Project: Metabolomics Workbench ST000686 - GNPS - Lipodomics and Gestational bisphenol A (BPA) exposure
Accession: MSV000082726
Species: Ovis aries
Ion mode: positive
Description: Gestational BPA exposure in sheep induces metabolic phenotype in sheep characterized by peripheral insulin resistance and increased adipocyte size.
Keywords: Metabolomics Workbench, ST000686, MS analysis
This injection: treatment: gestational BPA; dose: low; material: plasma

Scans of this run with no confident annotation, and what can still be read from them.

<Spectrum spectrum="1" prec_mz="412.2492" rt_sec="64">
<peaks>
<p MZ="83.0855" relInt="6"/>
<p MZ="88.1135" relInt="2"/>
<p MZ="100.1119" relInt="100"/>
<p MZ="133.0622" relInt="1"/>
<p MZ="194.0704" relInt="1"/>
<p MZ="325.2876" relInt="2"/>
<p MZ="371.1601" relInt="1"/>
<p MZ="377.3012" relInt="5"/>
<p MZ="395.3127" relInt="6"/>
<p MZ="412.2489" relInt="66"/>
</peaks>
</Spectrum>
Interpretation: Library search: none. No confident formula. Small ions: 100.1119 C6H14N+, 83.0855 C6H11+.

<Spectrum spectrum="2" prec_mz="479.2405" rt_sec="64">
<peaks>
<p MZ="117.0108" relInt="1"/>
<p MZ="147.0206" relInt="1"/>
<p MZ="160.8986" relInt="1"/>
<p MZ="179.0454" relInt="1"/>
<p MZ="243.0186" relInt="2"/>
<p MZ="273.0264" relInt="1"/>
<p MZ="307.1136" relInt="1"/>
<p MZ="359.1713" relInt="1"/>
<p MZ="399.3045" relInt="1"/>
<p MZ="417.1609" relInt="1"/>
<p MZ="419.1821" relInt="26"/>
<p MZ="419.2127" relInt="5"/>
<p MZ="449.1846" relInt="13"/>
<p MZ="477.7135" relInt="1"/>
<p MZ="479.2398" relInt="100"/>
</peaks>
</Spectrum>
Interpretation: The ion is C27H36NaO6+. A better scan would help confirm this.

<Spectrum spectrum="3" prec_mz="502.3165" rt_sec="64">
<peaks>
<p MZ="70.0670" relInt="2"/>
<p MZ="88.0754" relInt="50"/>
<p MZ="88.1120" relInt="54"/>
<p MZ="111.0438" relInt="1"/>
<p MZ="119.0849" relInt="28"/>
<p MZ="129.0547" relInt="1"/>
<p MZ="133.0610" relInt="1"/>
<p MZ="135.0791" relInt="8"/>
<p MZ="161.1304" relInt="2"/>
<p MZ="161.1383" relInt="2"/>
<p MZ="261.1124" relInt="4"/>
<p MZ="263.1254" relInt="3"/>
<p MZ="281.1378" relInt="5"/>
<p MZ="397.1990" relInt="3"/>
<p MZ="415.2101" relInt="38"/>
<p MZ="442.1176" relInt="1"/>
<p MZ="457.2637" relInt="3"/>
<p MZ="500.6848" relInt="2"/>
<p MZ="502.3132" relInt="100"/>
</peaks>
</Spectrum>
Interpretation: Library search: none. No confident formula. Small ions: 119.0849 C9H11+, 88.1120 C5H14N+, 88.0754 C4H10NO+.
